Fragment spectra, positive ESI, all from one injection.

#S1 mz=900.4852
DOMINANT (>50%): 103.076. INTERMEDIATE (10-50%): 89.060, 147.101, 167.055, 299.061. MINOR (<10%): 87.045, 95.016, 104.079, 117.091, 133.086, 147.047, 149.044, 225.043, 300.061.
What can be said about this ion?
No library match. Formula: undetermined. Small ions: 89.060 C4H9O2+, 87.045 C4H7O2+. RT 9.2 min.

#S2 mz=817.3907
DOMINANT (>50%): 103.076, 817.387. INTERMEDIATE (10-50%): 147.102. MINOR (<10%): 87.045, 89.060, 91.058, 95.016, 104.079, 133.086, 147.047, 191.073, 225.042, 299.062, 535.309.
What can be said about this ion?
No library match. Formula: undetermined. Small ions: 89.060 C4H9O2+, 87.045 C4H7O2+. RT 9.2 min.

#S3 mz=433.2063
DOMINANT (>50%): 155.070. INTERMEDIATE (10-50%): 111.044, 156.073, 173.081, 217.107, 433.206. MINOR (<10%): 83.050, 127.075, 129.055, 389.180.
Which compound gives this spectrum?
[M+H]+ of C20H32O10; best candidate, uncertain: 1,4,7,14,17,20-hexaoxacyclohexacosane-8,13,21,26-tetrone, O=C1CCCCC(=O)OCCOCCOC(=O)CCCCC(=O)OCCOCCO1. Class: Carboxylic acids and derivatives. RT 9.2 min.
Structure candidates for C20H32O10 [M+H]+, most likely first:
  1,4,7,14,17,20-hexaoxacyclohexacosane-8,13,21,26-tetrone, O=C1CCCCC(=O)OCCOCCOC(=O)CCCCC(=O)OCCOCCO1 67%
  something else 33%
Peaks:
  m/z 83.050 C5H7O+
  m/z 111.044 C6H7O2+
  m/z 127.075 C7H11O2+
  m/z 129.055 C6H9O3+
  m/z 217.107 C10H17O5+
  m/z 389.180 C18H29O9+
  m/z 433.206 C20H33O10+ precursor

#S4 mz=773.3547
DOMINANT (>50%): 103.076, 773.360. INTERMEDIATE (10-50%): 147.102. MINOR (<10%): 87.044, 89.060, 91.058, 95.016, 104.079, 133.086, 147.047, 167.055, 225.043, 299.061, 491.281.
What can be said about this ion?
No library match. Formula: undetermined. Small ions: 89.060 C4H9O2+, 87.044 C4H7O2+. RT 9.3 min.

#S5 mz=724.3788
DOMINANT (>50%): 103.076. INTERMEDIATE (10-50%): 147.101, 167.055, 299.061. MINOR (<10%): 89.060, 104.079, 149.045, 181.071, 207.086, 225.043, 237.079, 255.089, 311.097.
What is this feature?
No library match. Tentative formulas, best first: C30H62NO16S+ (score 0.18, explains 96%). RT 9.3 min.

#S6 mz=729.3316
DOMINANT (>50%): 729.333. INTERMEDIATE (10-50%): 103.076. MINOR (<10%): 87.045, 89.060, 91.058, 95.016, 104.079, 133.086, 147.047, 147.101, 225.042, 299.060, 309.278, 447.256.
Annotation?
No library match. Formula: undetermined. Small ions: 89.060 C4H9O2+. Possible markers: 89.060 (polyethylene glycol unit). RT 9.3 min.

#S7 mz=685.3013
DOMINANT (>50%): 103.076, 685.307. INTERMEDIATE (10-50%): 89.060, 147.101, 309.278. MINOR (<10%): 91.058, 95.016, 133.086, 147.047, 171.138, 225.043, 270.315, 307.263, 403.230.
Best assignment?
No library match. Formula: undetermined. Small ions: 89.060 C4H9O2+. Possible markers: 89.060 (polyethylene glycol unit). RT 9.4 min.

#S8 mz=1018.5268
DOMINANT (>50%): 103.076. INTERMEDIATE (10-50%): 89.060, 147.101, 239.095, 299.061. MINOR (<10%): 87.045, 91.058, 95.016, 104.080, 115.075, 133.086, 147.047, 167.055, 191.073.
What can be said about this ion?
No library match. Formula: undetermined. Small ions: 89.060 C4H9O2+, 87.045 C4H7O2+. RT 9.6 min.

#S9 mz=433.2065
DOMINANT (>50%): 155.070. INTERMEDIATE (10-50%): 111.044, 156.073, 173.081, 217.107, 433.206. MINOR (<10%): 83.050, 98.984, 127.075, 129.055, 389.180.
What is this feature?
[M+H]+ of C20H32O10; best candidate, uncertain: 1,4,7,14,17,20-hexaoxacyclohexacosane-8,13,21,26-tetrone, O=C1CCCCC(=O)OCCOCCOC(=O)CCCCC(=O)OCCOCCO1. Class: Carboxylic acids and derivatives. RT 9.7 min.
Structure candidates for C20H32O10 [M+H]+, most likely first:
  1,4,7,14,17,20-hexaoxacyclohexacosane-8,13,21,26-tetrone, O=C1CCCCC(=O)OCCOCCOC(=O)CCCCC(=O)OCCOCCO1 67%
  something else 33%
Peaks:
  m/z 83.050 C5H7O+
  m/z 111.044 C6H7O2+
  m/z 127.075 C7H11O2+
  m/z 129.055 C6H9O3+
  m/z 217.107 C10H17O5+
  m/z 389.180 C18H29O9+
  m/z 433.206 C20H33O10+ precursor

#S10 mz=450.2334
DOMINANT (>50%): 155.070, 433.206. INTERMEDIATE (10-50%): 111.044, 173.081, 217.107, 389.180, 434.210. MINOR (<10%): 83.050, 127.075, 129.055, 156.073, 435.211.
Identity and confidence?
[M+NH4]+ of C20H32O10, probably 1,4,7,14,17,20-hexaoxacyclohexacosane-8,13,21,26-tetrone, O=C1CCCCC(=O)OCCOCCOC(=O)CCCCC(=O)OCCOCCO1. Class: Carboxylic acids and derivatives. RT 10.0 min.
Structure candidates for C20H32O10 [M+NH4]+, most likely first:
  1,4,7,14,17,20-hexaoxacyclohexacosane-8,13,21,26-tetrone, O=C1CCCCC(=O)OCCOCCOC(=O)CCCCC(=O)OCCOCCO1 74%
  something else 26%
Peaks:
  m/z 83.050 C5H7O+
  m/z 111.044 C6H7O2+
  m/z 129.055 C6H9O3+
  m/z 217.107 C10H17O5+
  m/z 389.180 C18H29O9+
  m/z 433.206 C20H33O10+

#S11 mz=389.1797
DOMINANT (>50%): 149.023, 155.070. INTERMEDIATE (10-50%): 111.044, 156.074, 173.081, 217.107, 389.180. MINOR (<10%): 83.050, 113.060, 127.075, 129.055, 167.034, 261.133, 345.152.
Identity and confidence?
[M+H]+ of C18H28O9; best candidate, uncertain: 1,4,7,14,17-pentaoxacyclotricosane-8,13,18,23-tetrone, O=C1CCCCC(=O)OCCOC(=O)CCCCC(=O)OCCOCCO1. RT 10.0 min.
Structure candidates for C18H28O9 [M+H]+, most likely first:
  1,4,7,14,17-pentaoxacyclotricosane-8,13,18,23-tetrone, O=C1CCCCC(=O)OCCOC(=O)CCCCC(=O)OCCOCCO1 65%
  something else 35%
Peaks:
  m/z 83.050 C5H7O+
  m/z 111.044 C6H7O2+
  m/z 127.075 C7H11O2+
  m/z 129.055 C6H9O3+
  m/z 149.023 C8H5O3+
  m/z 167.034 C8H7O4+
  m/z 217.107 C10H17O5+
  m/z 261.133 C12H21O6+
  m/z 345.152 C16H25O8+
  m/z 389.180 C18H29O9+ precursor

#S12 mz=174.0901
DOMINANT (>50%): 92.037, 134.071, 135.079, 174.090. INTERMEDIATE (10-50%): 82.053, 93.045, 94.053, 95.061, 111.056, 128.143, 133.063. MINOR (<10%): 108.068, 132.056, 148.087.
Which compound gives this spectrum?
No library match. Formula: undetermined. RT 10.0 min.

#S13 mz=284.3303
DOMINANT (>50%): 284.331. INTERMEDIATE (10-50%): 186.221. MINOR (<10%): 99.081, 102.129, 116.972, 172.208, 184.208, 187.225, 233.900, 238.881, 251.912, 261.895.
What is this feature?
Tentative composition C19H42N+. This scan alone may not settle the call. RT 10.1 min.
Peaks:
  m/z 102.129 C6H16N+
  m/z 172.208 C11H26N+
  m/z 184.208 C12H26N+
  m/z 186.221 C12H28N+
  m/z 284.331 C19H42N+ precursor

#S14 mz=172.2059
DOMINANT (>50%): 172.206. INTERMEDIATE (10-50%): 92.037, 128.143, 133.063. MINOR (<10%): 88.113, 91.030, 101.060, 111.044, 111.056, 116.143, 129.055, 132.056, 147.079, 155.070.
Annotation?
Tentative composition C11H26N+. This spectrum alone may not be enough to confirm it. RT 10.2 min.

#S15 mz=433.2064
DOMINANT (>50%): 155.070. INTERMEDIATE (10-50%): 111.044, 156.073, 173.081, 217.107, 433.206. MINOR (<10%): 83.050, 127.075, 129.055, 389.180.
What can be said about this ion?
[M+H]+ of C20H32O10; best candidate, uncertain: 1,4,7,14,17,20-hexaoxacyclohexacosane-8,13,21,26-tetrone, O=C1CCCCC(=O)OCCOCCOC(=O)CCCCC(=O)OCCOCCO1. Class: Carboxylic acids and derivatives. RT 10.3 min.
Structure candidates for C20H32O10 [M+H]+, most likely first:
  1,4,7,14,17,20-hexaoxacyclohexacosane-8,13,21,26-tetrone, O=C1CCCCC(=O)OCCOCCOC(=O)CCCCC(=O)OCCOCCO1 67%
  something else 33%
Peaks:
  m/z 83.050 C5H7O+
  m/z 111.044 C6H7O2+
  m/z 127.075 C7H11O2+
  m/z 129.055 C6H9O3+
  m/z 217.107 C10H17O5+
  m/z 389.180 C18H29O9+
  m/z 433.206 C20H33O10+ precursor

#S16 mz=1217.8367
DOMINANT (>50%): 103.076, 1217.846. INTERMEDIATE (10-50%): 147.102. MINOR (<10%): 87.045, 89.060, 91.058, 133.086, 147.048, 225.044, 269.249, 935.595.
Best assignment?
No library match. Formula: undetermined. Small ions: 89.060 C4H9O2+, 87.045 C4H7O2+. RT 10.4 min.

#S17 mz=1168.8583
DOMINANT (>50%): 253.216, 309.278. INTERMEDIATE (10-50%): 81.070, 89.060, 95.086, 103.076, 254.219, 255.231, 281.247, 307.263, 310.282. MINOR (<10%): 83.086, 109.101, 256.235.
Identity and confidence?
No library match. Formula: undetermined. Small ions: 89.060 C4H9O2+, 83.086 C6H11+. RT 10.4 min.

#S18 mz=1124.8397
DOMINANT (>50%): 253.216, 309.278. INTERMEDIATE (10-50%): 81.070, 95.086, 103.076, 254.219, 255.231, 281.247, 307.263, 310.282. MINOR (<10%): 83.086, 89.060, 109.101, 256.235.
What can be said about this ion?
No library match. Formula: undetermined. Small ions: 89.060 C4H9O2+, 83.086 C6H11+. RT 10.4 min.

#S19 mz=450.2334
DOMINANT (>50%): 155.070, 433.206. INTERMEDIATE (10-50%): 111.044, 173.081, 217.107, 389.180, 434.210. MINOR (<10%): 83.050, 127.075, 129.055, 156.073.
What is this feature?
[M+NH4]+ of C20H32O10, probably 1,4,7,14,17,20-hexaoxacyclohexacosane-8,13,21,26-tetrone, O=C1CCCCC(=O)OCCOCCOC(=O)CCCCC(=O)OCCOCCO1. Class: Carboxylic acids and derivatives. RT 10.4 min.
Structure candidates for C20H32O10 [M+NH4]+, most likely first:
  1,4,7,14,17,20-hexaoxacyclohexacosane-8,13,21,26-tetrone, O=C1CCCCC(=O)OCCOCCOC(=O)CCCCC(=O)OCCOCCO1 74%
  something else 26%
Peaks:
  m/z 83.050 C5H7O+
  m/z 111.044 C6H7O2+
  m/z 129.055 C6H9O3+
  m/z 217.107 C10H17O5+
  m/z 389.180 C18H29O9+
  m/z 433.206 C20H33O10+

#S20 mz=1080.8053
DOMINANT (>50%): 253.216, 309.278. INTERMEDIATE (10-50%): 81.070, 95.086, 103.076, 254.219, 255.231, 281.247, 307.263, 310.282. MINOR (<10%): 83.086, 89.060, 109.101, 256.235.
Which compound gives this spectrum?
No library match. Formula: undetermined. Small ions: 89.060 C4H9O2+, 83.086 C6H11+. RT 10.5 min.

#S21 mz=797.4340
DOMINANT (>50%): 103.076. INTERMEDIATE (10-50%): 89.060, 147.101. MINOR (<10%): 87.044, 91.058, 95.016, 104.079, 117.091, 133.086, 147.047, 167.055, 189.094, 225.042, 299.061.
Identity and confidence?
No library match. Formula: undetermined. Small ions: 89.060 C4H9O2+, 87.044 C4H7O2+. RT 10.5 min.

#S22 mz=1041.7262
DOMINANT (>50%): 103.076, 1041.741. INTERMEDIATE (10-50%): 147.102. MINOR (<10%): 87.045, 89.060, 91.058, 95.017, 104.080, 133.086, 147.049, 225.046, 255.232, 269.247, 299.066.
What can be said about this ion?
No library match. Formula: undetermined. Small ions: 89.060 C4H9O2+, 87.045 C4H7O2+. RT 10.5 min.

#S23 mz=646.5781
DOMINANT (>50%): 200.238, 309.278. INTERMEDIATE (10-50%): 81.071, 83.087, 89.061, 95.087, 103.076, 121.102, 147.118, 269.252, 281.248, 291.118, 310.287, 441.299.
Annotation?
Tentative composition C41H76NO4+. This scan alone may not settle the call. RT 10.5 min.
Peaks:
  m/z 81.071 C6H9+
  m/z 83.087 C6H11+
  m/z 95.087 C7H11+
  m/z 103.076 C5H11O2+
  m/z 121.102 C9H13+
  m/z 147.118 C11H15+
  m/z 200.238 C13H30N+
  m/z 281.248 C18H33O2+
  m/z 309.278 C20H37O2+

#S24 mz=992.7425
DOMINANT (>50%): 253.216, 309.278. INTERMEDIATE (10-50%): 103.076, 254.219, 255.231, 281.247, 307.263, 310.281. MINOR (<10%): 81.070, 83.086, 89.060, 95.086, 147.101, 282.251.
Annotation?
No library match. Formula: undetermined. Small ions: 89.060 C4H9O2+, 83.086 C6H11+. RT 10.5 min.

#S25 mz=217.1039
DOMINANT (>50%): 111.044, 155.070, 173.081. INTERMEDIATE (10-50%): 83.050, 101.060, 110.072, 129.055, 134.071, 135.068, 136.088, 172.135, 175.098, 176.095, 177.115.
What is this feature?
Tentative composition C9H14N4NaO+. This scan alone may not settle the call. RT 10.5 min.
Peaks:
  m/z 83.050 C5H7O+
  m/z 110.072 C5H8N3+
  m/z 134.071 C7H8N3+
  m/z 135.068 C6H7N4+
  m/z 136.088 C7H10N3+
  m/z 177.115 C9H13N4+

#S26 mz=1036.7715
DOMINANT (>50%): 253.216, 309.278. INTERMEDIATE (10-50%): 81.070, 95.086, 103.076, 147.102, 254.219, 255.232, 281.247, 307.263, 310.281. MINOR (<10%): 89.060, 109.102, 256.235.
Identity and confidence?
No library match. Formula: undetermined. Small ions: 89.060 C4H9O2+. RT 10.5 min.

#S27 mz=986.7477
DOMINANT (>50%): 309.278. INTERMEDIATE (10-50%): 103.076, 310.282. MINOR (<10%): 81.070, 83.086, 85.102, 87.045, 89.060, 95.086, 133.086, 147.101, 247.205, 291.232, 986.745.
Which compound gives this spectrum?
Tentative composition C55H104NO13+. RT 10.5 min.
Structure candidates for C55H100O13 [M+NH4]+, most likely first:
  CCCCCCCCC=CCCCCCCCC(=O)OCCOCCOCCOCCOCCOCCOCCOCCOCCOCCOCCOc1ccc(CCCCCCCCC)cc1 (in silico) 17%
  something else 83%
Peaks:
  m/z 85.102 C6H13+
  m/z 87.045 C4H7O2+
  m/z 103.076 C5H11O2+
  m/z 147.101 C7H15O3+
  m/z 247.205 C17H27O+
  m/z 291.232 C19H31O2+
  m/z 309.278 C20H37O2+
  m/z 986.745 C55H104NO13+ precursor

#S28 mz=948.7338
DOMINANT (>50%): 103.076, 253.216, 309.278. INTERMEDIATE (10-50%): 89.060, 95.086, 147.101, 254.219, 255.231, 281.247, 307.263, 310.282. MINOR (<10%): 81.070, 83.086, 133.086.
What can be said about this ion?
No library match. Formula: undetermined. Small ions: 89.060 C4H9O2+, 83.086 C6H11+. RT 10.6 min.

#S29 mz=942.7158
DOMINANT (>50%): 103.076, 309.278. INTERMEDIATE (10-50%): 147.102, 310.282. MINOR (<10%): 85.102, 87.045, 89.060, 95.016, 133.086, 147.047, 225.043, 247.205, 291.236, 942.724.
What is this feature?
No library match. Formula: undetermined. Small ions: 89.060 C4H9O2+, 87.045 C4H7O2+, 85.102 C6H13+. RT 10.6 min.

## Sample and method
Species: Homo sapiens
Instrument: Q Exactive
Preparation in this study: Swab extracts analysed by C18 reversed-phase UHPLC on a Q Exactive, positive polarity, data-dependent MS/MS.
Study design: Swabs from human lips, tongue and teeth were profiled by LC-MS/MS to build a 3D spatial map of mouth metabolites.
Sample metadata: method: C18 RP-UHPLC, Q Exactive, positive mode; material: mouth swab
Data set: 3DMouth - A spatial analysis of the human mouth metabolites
